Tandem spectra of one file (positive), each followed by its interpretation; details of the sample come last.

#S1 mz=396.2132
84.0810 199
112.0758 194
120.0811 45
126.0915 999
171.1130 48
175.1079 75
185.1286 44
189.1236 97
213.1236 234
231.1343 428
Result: Low-mass fragments fit 126.0915 C7H12NO+, 112.0758 C6H10NO+, 84.0810 C5H10N+. Candidate ion formulas, none certain: C19H30N3O6+ (score 0.81, explains 100%). Top candidate: [M+H]+ of C19H29N3O6. RT = 0.6 min

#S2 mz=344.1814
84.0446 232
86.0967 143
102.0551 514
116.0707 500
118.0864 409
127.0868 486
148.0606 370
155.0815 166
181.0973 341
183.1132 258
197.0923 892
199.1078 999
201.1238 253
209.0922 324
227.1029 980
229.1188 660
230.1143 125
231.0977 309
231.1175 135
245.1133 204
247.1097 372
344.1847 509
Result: Low-mass fragments fit 127.0868 C6H11N2O+, 118.0864 C5H12NO2+, 116.0707 C5H10NO2+, 102.0551 C4H8NO2+, 84.0446 C4H6NO+. Candidate ion formulas, none certain: C15H26N3O6+ (score 0.88, explains 92%). Top candidate: [M+H]+ of C15H25N3O6. RT = 0.7 min

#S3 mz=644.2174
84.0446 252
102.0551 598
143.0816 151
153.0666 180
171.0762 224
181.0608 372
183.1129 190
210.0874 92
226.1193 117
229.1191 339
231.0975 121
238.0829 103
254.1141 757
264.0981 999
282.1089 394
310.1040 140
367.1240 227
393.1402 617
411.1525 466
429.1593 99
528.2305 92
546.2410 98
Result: Likely formula C22H38N5O15P ([M+H]+, ion C22H39N5O15P+). RT = 0.6 min

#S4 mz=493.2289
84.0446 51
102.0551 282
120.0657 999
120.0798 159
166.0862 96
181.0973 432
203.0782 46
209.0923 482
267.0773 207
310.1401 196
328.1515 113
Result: Likely formula C23H32N4O8 ([M+H]+, ion C23H33N4O8+). RT = 0.6 min

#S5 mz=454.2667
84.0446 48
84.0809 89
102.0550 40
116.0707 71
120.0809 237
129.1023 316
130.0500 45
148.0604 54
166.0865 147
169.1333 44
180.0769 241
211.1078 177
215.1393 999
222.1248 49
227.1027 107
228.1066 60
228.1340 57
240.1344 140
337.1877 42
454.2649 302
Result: Low-mass fragments fit 129.1023 C6H13N2O+, 120.0809 C8H10N+, 116.0707 C5H10NO2+, 84.0809 C5H10N+. Candidate ion formulas, none certain: C21H36N5O6+ (score 0.17, explains 100%). RT = 0.6 min

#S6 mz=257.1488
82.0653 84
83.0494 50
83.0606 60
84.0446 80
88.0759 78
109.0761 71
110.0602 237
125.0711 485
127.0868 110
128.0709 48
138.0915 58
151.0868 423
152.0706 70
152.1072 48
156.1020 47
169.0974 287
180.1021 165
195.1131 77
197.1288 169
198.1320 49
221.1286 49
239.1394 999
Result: Best ion formula, uncertain: C12H21N2O4+. This ion alone may not settle the call. RT = 0.6 min

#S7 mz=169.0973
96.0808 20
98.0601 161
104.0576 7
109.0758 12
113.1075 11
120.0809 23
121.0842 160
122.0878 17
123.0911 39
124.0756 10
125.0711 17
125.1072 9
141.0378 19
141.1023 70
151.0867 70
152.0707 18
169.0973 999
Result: Losses from the precursor: NH3 to 152.0707, H2O to 151.0867, CO to 141.1023, CH2O2 to 123.0911. Tentatively Cyclo(-Ala-Pro), CC1N=C(O)C2CCCN2C1=O or a related isomer (C8H12N2O2, [M+H]+). RT = 0.6 min.
Chance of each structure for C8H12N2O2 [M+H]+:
Cyclo(-Ala-Pro), CC1N=C(O)C2CCCN2C1=O: 38%
3-[2-[[(Z)-3-oxoprop-1-enyl]amino]ethylamino]prop-2-enal, O=CC=CNCCNC=CC=O: 5%
not listed: 57%

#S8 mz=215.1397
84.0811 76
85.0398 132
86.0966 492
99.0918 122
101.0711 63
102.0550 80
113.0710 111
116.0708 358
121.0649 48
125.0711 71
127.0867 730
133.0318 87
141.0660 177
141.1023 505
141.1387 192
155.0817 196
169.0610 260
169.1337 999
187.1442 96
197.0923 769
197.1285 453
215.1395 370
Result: Losses from the precursor: H2O to 197.1285, CH2O2 to 169.1337, C2H2O3 to 141.1387, C5H7NO3 to 86.0966. Likely formula C10H18N2O3 ([M+H]+, ion C10H19N2O3+). RT = 0.7 min.
Chance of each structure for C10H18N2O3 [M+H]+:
CC(C)CC1NC(=O)C(C(C)O)NC1=O: 17%
3-butan-2-yl-6-(1-hydroxyethyl)piperazine-2,5-dione, CCC(C)C1NC(=O)C(C(C)O)NC1=O (in silico): 6%
not listed: 77%

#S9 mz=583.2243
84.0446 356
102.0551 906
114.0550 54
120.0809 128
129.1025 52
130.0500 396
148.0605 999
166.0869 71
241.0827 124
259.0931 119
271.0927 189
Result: Low-mass fragments fit 166.0869 C9H12NO2+, 130.0500 C5H8NO3+, 120.0809 C8H10N+, 102.0551 C4H8NO2+, 84.0446 C4H6NO+. RT = 0.6 min

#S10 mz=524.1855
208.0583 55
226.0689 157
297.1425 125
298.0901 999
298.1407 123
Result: Best ion formula, uncertain: C21H31N3NaO11+. This ion alone may not settle the call. RT = 0.6 min

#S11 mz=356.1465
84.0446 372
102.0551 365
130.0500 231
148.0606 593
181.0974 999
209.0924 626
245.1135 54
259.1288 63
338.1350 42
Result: Likely formula C15H21N3O7 ([M+H]+, ion C15H22N3O7+). RT = 0.6 min

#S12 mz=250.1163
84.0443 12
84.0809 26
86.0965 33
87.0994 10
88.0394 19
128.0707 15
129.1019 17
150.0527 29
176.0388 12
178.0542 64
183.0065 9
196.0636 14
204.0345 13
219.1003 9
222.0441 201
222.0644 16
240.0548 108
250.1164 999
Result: Composition C10H17N3NaO3+; not identified further. This ion alone may not settle the call. RT = 0.8 min

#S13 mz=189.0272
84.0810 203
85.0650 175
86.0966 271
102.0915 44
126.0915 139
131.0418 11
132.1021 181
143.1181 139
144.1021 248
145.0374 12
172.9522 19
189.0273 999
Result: Composition C7H6N2NaO3+; not identified further. This ion alone may not settle the call. Some main peaks are unassigned, so the spectrum may be mixed. RT = 0.7 min

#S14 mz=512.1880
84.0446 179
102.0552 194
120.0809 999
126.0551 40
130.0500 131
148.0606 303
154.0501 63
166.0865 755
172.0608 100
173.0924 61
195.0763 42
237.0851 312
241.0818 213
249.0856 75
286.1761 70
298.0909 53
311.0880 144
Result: Low-mass fragments fit 154.0501 C7H8NO3+, 130.0500 C5H8NO3+, 120.0809 C8H10N+, 102.0552 C4H8NO2+, 84.0446 C4H6NO+. Candidate ion formulas, none certain: C22H30N3O11+ (score 0.09, explains 100%). RT = 0.6 min

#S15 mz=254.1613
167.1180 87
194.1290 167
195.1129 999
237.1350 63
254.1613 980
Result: Tentatively Verpacamide A, NC(N)=NCCCC1NC(=O)C2CCCN2C1=O or a related isomer (C11H19N5O2, [M+H]+). RT = 0.6 min.
Chance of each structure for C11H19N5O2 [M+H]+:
Verpacamide A, NC(N)=NCCCC1NC(=O)C2CCCN2C1=O: 60%
not listed: 40%

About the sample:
Organism or sample type: Bacillus subtilis
MS platform: Q Exactive
Dataset: Bacillus-Fungus interaction IV
